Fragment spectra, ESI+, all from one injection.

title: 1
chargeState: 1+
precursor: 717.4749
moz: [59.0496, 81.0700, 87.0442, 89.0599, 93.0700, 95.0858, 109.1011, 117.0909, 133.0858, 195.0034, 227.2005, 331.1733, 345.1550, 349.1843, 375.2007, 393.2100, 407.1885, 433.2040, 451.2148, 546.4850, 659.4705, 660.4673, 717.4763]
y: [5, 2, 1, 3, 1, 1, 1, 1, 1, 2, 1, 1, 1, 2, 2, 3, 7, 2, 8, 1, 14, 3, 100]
ann: ["C3H7O+", "C6H9+", "C4H7O2+", "C4H9O2+", "C7H9+", "C7H11+", "C8H13+", "C6H13O2+", null, null, "C14H27O2+", "C14H28NaO7+", "C16H25O8+", null, null, null, "C16H32NaO10+", "C18H34NaO10+", "C18H36NaO11+", null, null, null, "C36H70NaO12+ precursor"]
Ion C36H70NaO12+, likely [M+Na]+ of C36H70O12; structure open. Observed at 506 s.
Candidates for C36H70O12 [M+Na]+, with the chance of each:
  CCCCCCCCCCCCCCCCCC(=O)OCCOCCOCCOCCOCCOCCOCCOCCOCC(=O)O 0.43
  none of these 0.57

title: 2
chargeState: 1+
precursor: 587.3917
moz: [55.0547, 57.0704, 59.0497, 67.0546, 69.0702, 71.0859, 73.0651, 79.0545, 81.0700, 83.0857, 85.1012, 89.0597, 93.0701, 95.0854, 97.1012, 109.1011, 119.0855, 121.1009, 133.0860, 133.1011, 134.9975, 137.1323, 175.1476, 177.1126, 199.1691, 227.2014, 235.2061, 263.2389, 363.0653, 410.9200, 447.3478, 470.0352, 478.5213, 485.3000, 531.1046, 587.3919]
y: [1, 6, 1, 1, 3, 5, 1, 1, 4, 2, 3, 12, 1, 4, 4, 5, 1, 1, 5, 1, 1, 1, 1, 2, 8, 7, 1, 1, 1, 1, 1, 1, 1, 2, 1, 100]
Tentative formulas, best first: C35H55O7+ 0.23; C33H56NaO7+ 0.13. Fragments with one fitting formula: 137.1323 C10H17+, 121.1009 C9H13+, 119.0855 C9H11+, 109.1011 C8H13+, 97.1012 C7H13+, 95.0854 C7H11+, 93.0701 C7H9+, 89.0597 C4H9O2+, 85.1012 C6H13+, 83.0857 C6H11+, 81.0700 C6H9+, 79.0545 C6H7+, 73.0651 C4H9O+, 71.0859 C5H11+, 69.0702 C5H9+, 67.0546 C5H7+, 59.0497 C3H7O+, 57.0704 C4H9+, 55.0547 C4H7+. Possible markers: 89.0597 (polyethylene glycol unit). Observed at 517 s.

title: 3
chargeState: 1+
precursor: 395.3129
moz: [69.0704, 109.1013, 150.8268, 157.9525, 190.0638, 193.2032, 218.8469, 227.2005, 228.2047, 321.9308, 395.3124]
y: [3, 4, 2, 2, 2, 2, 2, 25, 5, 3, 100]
ann: ["C5H9+", "C8H13+", null, null, null, null, null, "C14H27O2+", null, null, "C22H44NaO4+ precursor"]
Likely 2-(2-hydroxyethoxy)ethyl octadecanoate, CCCCCCCCCCCCCCCCCC(=O)OCCOCCO or a close isomer (C22H44O4, [M+Na]+). Likely class: Fatty Acyls. This ion alone may not settle the call. Observed at 524 s.

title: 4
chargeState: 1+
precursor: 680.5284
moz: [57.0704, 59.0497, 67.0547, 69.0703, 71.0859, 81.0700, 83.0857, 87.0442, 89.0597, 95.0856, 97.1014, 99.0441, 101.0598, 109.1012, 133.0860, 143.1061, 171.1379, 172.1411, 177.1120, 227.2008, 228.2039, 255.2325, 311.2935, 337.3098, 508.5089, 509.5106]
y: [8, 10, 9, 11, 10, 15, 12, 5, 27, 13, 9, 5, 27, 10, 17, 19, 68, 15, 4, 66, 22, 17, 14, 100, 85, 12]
ann: ["C4H9+", "C3H7O+", "C5H7+", "C5H9+", "C5H11+", "C6H9+", "C6H11+", "C4H7O2+", null, "C7H11+", "C7H13+", "C5H7O2+", "C5H9O2+", "C8H13+", null, "C8H15O2+", "C10H19O2+", null, null, "C14H27O2+", null, "C16H31O2+", "C20H39O2+", "C22H41O2+", "C33H66NO2+", null]
Best ion formula, uncertain: C36H74NO10+. This scan alone may not settle the call. Observed at 518 s.

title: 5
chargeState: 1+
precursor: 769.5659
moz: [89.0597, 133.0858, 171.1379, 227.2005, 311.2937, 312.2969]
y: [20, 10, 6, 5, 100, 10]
ann: ["C4H9O2+", null, "C10H19O2+", "C14H27O2+", "C20H39O2+", null]
[M+H]+ of C40H80O13; a weak lead is CCCCCCCCCCCCCCCCCC(=O)OCCOCCOCCOCCOCCOCCOCCOCCOCCOCCOCCO or something close to it. Observed at 509 s.
Candidates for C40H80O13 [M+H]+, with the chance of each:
  CCCCCCCCCCCCCCCCCC(=O)OCCOCCOCCOCCOCCOCCOCCOCCOCCOCCOCCO 0.67
  none of these 0.33

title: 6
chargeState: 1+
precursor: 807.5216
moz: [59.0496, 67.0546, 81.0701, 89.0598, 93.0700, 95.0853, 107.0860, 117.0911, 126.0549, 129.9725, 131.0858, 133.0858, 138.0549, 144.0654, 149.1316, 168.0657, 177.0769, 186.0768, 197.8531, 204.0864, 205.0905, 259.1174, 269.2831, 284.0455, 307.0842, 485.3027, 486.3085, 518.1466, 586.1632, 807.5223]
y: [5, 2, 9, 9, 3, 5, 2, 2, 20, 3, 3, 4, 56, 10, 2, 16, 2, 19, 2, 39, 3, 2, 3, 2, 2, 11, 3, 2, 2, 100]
Fragments with one fitting formula: 168.0657 C8H10NO3+, 144.0654 C6H10NO3+, 138.0549 C7H8NO2+, 131.0858 C10H11+, 126.0549 C6H8NO2+, 95.0853 C7H11+, 93.0700 C7H9+, 89.0598 C4H9O2+, 81.0701 C6H9+, 59.0496 C3H7O+. Possible markers: 89.0598 (polyethylene glycol unit). Observed at 508 s.

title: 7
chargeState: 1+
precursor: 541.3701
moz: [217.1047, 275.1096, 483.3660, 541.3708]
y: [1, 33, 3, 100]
ann: ["C8H18NaO5+", "C10H20NaO7+", null, "C28H54NaO8+ precursor"]
Likely CCCCCCCCCCCCCCCCCC(=O)OCCOCCOCCOCCOCC(=O)O or a close isomer (C28H54O8, [M+Na]+). Likely class: Carboxylic acids and derivatives. Observed at 510 s.
Candidates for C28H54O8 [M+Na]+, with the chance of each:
  CCCCCCCCCCCCCCCCCC(=O)OCCOCCOCCOCCOCC(=O)O 0.79
  none of these 0.21

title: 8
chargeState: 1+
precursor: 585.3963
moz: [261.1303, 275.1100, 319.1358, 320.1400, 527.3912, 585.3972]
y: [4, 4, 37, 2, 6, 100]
ann: ["C10H22NaO6+", "C10H20NaO7+", "C12H24NaO8+", null, "C28H56NaO7+", "C30H58NaO9+ precursor"]
Likely CCCCCCCCCCCCCCCCCC(=O)OCCOCCOCCOCCOCCOCC(=O)O or a close isomer (C30H58O9, [M+Na]+). Likely class: Carboxylic acids and derivatives. Observed at 510 s.
Candidates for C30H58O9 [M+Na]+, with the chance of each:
  CCCCCCCCCCCCCCCCCC(=O)OCCOCCOCCOCCOCCOCC(=O)O 0.71
  none of these 0.29

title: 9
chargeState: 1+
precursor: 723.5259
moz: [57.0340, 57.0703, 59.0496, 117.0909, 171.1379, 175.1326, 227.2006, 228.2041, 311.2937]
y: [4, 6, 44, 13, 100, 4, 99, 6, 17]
ann: ["C3H5O+", "C4H9+", "C3H7O+", "C6H13O2+", "C10H19O2+", "C9H19O3+", "C14H27O2+", null, "C20H39O2+"]
Best ion formula, uncertain: C38H75O12+. This ion alone may not settle the call. Observed at 513 s.

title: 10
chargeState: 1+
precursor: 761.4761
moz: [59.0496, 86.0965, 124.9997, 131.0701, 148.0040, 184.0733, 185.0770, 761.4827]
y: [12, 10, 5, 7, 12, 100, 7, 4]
Fragments with one fitting formula: 86.0965 C5H12N+, 59.0496 C3H7O+. Observed at 513 s.

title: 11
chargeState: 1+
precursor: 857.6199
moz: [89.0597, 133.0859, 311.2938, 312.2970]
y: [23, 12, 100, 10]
ann: ["C4H9O2+", null, "C20H39O2+", null]
Best ion formula, uncertain: C44H89O15+. Observed at 506 s.

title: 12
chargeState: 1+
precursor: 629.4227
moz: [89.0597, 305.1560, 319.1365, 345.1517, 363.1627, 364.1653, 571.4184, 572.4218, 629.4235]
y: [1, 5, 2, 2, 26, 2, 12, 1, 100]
ann: ["C4H9O2+", "C12H26NaO7+", "C12H24NaO8+", "C14H26NaO8+", "C14H28NaO9+", null, null, null, "C32H62NaO10+ precursor"]
[M+Na]+ of C32H62O10; a weak lead is CCCCCCCCCCCCCCCCCC(=O)OCCOCCOCCOCCOCCOCCOCC(=O)O or something close to it. Likely class: Carboxylic acids and derivatives. Observed at 508 s.
Candidates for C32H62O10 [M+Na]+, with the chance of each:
  CCCCCCCCCCCCCCCCCC(=O)OCCOCCOCCOCCOCCOCCOCC(=O)O 0.51
  none of these 0.49

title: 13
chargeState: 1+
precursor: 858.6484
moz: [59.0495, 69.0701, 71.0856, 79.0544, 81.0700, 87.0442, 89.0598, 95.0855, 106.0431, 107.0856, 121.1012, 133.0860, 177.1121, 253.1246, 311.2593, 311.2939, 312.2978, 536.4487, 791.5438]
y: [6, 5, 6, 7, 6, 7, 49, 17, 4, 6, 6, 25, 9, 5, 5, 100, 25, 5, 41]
ann: ["C3H7O+", "C5H9+", "C5H11+", "C6H7+", "C6H9+", "C4H7O2+", "C4H9O2+", "C7H11+", null, "C8H11+", "C9H13+", null, "C8H17O4+", null, "C19H35O3+", "C20H39O2+", null, null, null]
Best ion formula, uncertain: C44H92NO14+. This scan alone may not settle the call. Observed at 509 s.

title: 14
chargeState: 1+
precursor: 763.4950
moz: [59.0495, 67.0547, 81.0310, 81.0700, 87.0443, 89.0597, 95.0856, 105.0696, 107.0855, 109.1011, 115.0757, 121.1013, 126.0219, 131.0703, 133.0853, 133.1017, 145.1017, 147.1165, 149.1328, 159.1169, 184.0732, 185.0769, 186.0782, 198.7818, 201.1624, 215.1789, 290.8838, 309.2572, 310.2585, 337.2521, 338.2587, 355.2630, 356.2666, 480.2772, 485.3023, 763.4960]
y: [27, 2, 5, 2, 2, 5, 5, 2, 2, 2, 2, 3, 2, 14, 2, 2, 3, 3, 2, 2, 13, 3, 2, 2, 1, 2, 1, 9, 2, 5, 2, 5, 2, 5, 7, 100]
Fragments with one fitting formula: 159.1169 C12H15+, 149.1328 C11H17+, 147.1165 C11H15+, 145.1017 C11H13+, 131.0703 C6H11O3+, 121.1013 C9H13+, 115.0757 C6H11O2+, 109.1011 C8H13+, 107.0855 C8H11+, 105.0696 C8H9+, 95.0856 C7H11+, 89.0597 C4H9O2+, 87.0443 C4H7O2+, 81.0700 C6H9+, 67.0547 C5H7+, 59.0495 C3H7O+. Possible markers: 89.0597 (polyethylene glycol unit). Observed at 511 s.

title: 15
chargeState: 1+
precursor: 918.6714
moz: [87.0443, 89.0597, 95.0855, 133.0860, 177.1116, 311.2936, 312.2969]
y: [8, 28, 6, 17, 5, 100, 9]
ann: ["C4H7O2+", "C4H9O2+", "C7H11+", null, "C8H17O4+", "C20H39O2+", null]
Likely CCCCCCCCCCCCCCCCCC(=O)OCCOCCOCCOCCOCCOCCOCCOCCOCCOCCOCCOCCOCCOCCO or a close isomer (C46H92O16, [M+NH4]+). Likely class: Fatty Acyls. Observed at 507 s.
Candidates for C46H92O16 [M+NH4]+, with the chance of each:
  CCCCCCCCCCCCCCCCCC(=O)OCCOCCOCCOCCOCCOCCOCCOCCOCCOCCOCCOCCOCCOCCO 0.70
  none of these 0.30

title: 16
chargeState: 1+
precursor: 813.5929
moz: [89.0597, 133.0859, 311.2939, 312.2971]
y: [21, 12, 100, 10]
ann: ["C4H9O2+", null, "C20H39O2+", null]
[M+H]+ of C42H84O14; a weak lead is CCCCCCCCCCCCCCCCCC(=O)OCCOCCOCCOCCOCCOCCOCCOCCOCCOCCOCCOCCO or something close to it. Likely class: Fatty Acyls. Observed at 508 s.
Candidates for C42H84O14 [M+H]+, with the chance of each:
  CCCCCCCCCCCCCCCCCC(=O)OCCOCCOCCOCCOCCOCCOCCOCCOCCOCCOCCOCCO 0.68
  none of these 0.32

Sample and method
Sample origin: Homo sapiens
Mass spectrometer: Q Exactive
Study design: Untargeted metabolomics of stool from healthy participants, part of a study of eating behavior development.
Clinical group: healthy
Extract: ethanol-water (9:1)
Material: stool
Method: C18 RP-UHPLC, Q Exactive, positive mode
Project: SEED Group - Eating behavior development in infants
Tags: Metabolomics
Accession: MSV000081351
